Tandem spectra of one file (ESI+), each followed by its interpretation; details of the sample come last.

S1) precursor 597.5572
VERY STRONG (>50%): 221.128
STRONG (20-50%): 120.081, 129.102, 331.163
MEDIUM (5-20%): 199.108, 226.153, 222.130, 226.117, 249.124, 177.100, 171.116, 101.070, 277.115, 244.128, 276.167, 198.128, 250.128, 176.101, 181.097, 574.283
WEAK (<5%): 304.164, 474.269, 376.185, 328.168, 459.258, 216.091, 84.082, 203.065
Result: Formula candidates: C36H73N2O4+ 0.23. Fragments with one fitting formula: 129.102 C6H13N2O+, 120.081 C8H10N+, 101.070 C4H9N2O+. Possible markers: 120.081 (phenylalanine immonium). tR 246 s.

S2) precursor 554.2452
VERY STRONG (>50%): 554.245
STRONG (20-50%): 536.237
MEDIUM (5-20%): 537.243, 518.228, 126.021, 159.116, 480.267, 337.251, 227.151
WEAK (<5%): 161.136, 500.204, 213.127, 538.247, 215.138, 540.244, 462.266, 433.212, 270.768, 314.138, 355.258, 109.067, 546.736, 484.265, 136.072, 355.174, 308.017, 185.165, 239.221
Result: Formula candidates: C30H37FN3O4S+ 0.10. Fragments with one fitting formula: 159.116 C12H15+. tR 258 s.

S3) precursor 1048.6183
VERY STRONG (>50%): 498.288, 516.299, 480.276, 462.270
STRONG (20-50%): 1031.597, 499.285, 463.271, 1032.611, 517.304, 481.285
MEDIUM (5-20%): 533.326, 1033.607, 538.287, 534.326, 500.294, 1013.578 [C52H89N2O13S2+ (loss of H2O + NH3)], 518.295, 516.215, 338.254 [C16H36NO6+], 519.301, 1034.581
WEAK (<5%): 1015.586, 1033.545, 482.269, 1016.590, 319.237, 535.325, 465.273
Result: Best ion formula, uncertain: C52H94N3O14S2+. Another ion of the same compound would help confirm this. tR 278 s.

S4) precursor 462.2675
VERY STRONG (>50%): 126.021 [C2H8NO3S+]
STRONG (20-50%): 209.132 [C16H17+], 199.144, 208.064 [C7H14NO4S+], 337.254 [C21H37OS+], 227.143 [C16H19O+], 213.160, 185.134 [C11H21S+], 201.164 [C15H21+], 211.149, 105.069 [C8H9+], 145.102 [C11H13+], 159.115, 157.101 [C12H13+]
MEDIUM (5-20%): 319.242, 183.119 [C11H19S+], 133.101 [C10H13+], 227.178 [C17H23+], 295.241 [C22H31+], 215.179 [C16H23+], 119.086 [C9H11+], 462.265 [C26H40NO4S+ (precursor)], 171.117 [C13H15+], 187.148 [C14H19+], 241.161 [C14H25OS+], 173.135 [C10H21S+], 309.253, 143.087
Result: Best ion formula, uncertain: C26H40NO4S+. tR 279 s.

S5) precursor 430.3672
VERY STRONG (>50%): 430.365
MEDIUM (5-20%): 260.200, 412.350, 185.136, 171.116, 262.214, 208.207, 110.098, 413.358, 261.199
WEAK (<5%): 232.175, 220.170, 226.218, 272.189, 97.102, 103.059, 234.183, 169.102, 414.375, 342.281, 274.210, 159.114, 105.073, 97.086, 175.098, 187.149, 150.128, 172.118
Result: Best ion formula, uncertain: C28H48NO2+. This scan alone may not settle the call. tR 286 s.

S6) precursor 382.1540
VERY STRONG (>50%): 182.049
STRONG (20-50%): 250.110
MEDIUM (5-20%): 194.047 [C6H12NO4S+], 183.051, 251.118, 184.045 [C5H6N5O3+]
WEAK (<5%): 134.045, 279.093, 164.997
Result: [M+H]+ of C16H23N5O4S, probably CSc1nc(NCC=C(C)C)c2ncn(C3OC(CO)C(O)C3O)c2n1. Class: Purine nucleosides. tR 286 s.
Ranked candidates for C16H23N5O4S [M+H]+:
- CSc1nc(NCC=C(C)C)c2ncn(C3OC(CO)C(O)C3O)c2n1: 0.76
- something else: 0.24

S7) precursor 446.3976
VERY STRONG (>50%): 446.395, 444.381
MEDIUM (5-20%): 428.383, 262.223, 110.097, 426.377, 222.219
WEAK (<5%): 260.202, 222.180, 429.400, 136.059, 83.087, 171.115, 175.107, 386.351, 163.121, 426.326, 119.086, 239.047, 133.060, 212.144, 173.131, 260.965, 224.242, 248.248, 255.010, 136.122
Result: Best ion formula, uncertain: C29H52NO2+. This scan alone may not settle the call. tR 305 s.

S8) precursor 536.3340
VERY STRONG (>50%): 184.073 [C5H15NO4P+]
MEDIUM (5-20%): 104.107 [C5H14NO+], 124.997, 148.005, 518.328, 107.086 [C8H11+], 335.257 [C21H35O3+], 86.094, 185.074, 147.107
WEAK (<5%): 91.054 [C7H7+], 224.107 [C15H14NO+], 102.056 [C4H8NO2+], 258.110 [C8H21NO6P+], 164.812, 377.252, 485.235, 295.188, 339.231, 119.082, 281.196
Result: Probably PC 18:1, C26H50NO8P, as [M+H]+. tR 326 s.

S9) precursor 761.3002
VERY STRONG (>50%): 299.138 [C17H19N2O3+]
STRONG (20-50%): 475.170 [C23H27N2O9+], 136.073
MEDIUM (5-20%): 300.140, 129.099, 120.080 [C8H10N+], 159.094, 476.173, 110.071 [C5H8N3+], 211.147 [C16H19+], 183.152, 136.056, 226.116, 199.181, 350.156 [C13H24N3O8+], 195.085 [C7H15O6+], 84.081 [C5H10N+], 86.097 [C5H12N+], 132.081 [C9H10N+], 299.093, 640.886, 213.158 [C11H21N2O2+], 130.065 [C9H8N+], 167.071 [C9H11O3+], 341.215 [C15H33O8+], 601.335, 334.191 [C21H24N3O+], 201.100 [C12H13N2O+]
Result: Likely formula C39H44N4O12 ([M+H]+, ion C39H45N4O12+). tR 349 s.
Ranked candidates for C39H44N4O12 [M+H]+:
- Bilirubin glucuronide, C=CC1=C(C)C(=Cc2[nH]c(Cc3[nH]c(C=C4NC(=O)C(C)=C4C=C)c(C)c3CCC(=O)O)c(CCC(=O)OC3OC(C(=O)O)C(O)C(O)C3O)c2C)NC1=O: 0.30
- mono(glucosyluronic acid)bilirubin, C=CC1=C(C)C(=Cc2[nH]c(Cc3[nH]c(C=C4NC(=O)C(C)=C4C=C)c(C)c3CCC(=O)OC3OC(C(=O)O)C(O)C(O)C3O)c(CCC(=O)O)c2C)NC1=O: 0.14
- C=CC1=C(C)C(=Cc2[nH]c(Cc3[nH]c(C=C4NC(=O)C(C)=C4C=C)c(C)c3CCC(=O)O)c(CCC(=O)OC3C(O)OC(C(=O)O)C(O)C3O)c2C)NC1=O: 0.07
- C=CC1=C(C)C(=Cc2[nH]c(Cc3[nH]c(C=C4NC(=O)C(C)=C4C=C)c(C)c3CCC(=O)OC3C(O)C(O)OC(C(=O)O)C3O)c(CCC(=O)O)c2C)NC1=O: 0.04
- C=CC1=C(C)C(=Cc2[nH]c(Cc3[nH]c(C=C4NC(=O)C(C)=C4C=C)c(C)c3CCC(=O)O)c(CCC(=O)OC3C(O)C(O)OC(C(=O)O)C3O)c2C)NC1=O: 0.03
- something else: 0.42

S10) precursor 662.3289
VERY STRONG (>50%): 188.092 [C8H14NO4+], 359.256 [C23H35O3+]
STRONG (20-50%): 152.071 [C8H10NO2+], 140.070 [C7H10NO2+], 360.265 [C19H39NO3P+], 578.289 [C30H45NO8P+ (loss of CH8O4)], 206.106
MEDIUM (5-20%): 294.072 [C10H17NO7P+], 145.100, 220.034, 122.058, 579.294, 185.135, 95.086 [C7H11+], 560.273 [C30H43NO7P+], 106.065 [C7H8N+], 134.060 [C8H8NO+], 276.064, 135.113, 267.206 [C13H32O3P+], 201.144, 189.080, 224.110, 93.069 [C7H9+], 143.085 [C11H11+], 324.076 [C18H15NO3P+], 173.135, 209.018
Result: Best ion formula, uncertain: C31H53NO12P+. tR 358 s.
Ranked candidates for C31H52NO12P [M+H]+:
- CCC=CCC=CCC=CCC=CCC=CCCCC(=O)OCC(O)COP(=O)(O)OCCNCC1(O)OCC(O)C(O)C1O (in silico): 0.11
- CCC=CCC=CCC=CCC=CCC=CCCCC(=O)OC(CO)COP(=O)(O)OCCNCC1(O)OCC(O)C(O)C1O (in silico): 0.05
- something else: 0.84

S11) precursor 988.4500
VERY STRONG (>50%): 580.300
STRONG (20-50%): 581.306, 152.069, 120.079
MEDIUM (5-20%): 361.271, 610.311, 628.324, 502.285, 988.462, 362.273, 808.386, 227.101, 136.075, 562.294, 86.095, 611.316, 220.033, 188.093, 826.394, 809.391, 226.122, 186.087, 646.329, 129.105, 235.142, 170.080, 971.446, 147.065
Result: Neutral losses: C6H12O6 to 808.386. Fragments with one fitting formula: 86.095 C5H12N+. tR 358 s.

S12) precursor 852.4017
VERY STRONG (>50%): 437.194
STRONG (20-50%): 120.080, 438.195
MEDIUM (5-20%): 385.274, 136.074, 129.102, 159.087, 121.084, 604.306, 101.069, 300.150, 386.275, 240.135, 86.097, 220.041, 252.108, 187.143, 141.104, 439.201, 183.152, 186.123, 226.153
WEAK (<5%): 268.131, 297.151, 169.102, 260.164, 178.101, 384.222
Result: Fragments with one fitting formula: 120.080 C8H10N+, 86.097 C5H12N+. Possible markers: 120.080 (phenylalanine immonium). tR 361 s.

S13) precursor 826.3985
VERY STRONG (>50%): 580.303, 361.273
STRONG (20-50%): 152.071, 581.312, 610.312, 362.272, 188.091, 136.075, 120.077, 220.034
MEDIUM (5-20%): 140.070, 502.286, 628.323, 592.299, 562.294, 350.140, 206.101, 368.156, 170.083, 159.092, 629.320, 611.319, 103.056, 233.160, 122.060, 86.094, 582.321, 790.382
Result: Fragments with one fitting formula: 152.071 C8H10NO2+, 122.060 C7H8NO+. tR 364 s.

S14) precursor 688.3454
VERY STRONG (>50%): 385.271
STRONG (20-50%): 386.275
MEDIUM (5-20%): 220.036 [C7H11NO5P+], 188.092 [C8H14NO4+], 268.056 [C8H15NO7P+]
WEAK (<5%): 387.276, 304.078, 286.070, 326.060, 206.097, 107.085, 133.102, 147.118, 157.099, 294.069, 604.289, 152.070, 119.087, 91.053, 131.084, 105.069, 104.108, 171.114, 290.037, 93.068, 250.039, 201.161, 199.150
Result: Best ion formula, uncertain: C33H55NO12P+. tR 370 s.
Ranked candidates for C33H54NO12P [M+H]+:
- CCC=CCC=CCC=CCC=CCC=CCC=CCCC(=O)OC(CO)COP(=O)(O)OCCNCC1(O)OCC(O)C(O)C1O: 0.33
- CCC=CCC=CCC=CCC=CCC=CCC=CCCC(=O)OCC(O)COP(=O)(O)OCCNCC1(O)OCC(O)C(O)C1O: 0.14
- something else: 0.53

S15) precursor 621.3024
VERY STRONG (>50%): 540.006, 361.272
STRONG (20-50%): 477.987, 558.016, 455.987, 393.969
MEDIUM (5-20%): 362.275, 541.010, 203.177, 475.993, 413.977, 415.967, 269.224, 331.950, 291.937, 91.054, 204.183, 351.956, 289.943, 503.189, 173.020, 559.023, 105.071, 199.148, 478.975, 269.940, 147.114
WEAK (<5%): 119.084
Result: The ion is C29H50O12P+. Much of the strong signal is not assigned to this ion. tR 372 s.

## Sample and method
Sample origin: Mus musculus
Instrument: maXis
Study design: Mouse liver extracts from antibiotic-treated mice that were gavaged with bile acids (glycocholic, taurocholic and amino acid-conjugated cholic acids). The study looks at bile acid conjugates in the liver.
Material: liver
Treatment: antibiotics and bile acid gavage
Project: Antibiotic Mice Liver data
